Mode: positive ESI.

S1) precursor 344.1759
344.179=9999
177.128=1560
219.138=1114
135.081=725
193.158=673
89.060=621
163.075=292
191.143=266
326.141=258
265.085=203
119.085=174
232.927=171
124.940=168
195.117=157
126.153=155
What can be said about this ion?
Fragments with one fitting formula: 135.081 C9H11O+, 119.085 C9H11+, 89.060 C4H9O2+. No confident formula. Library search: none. RT = 233 s
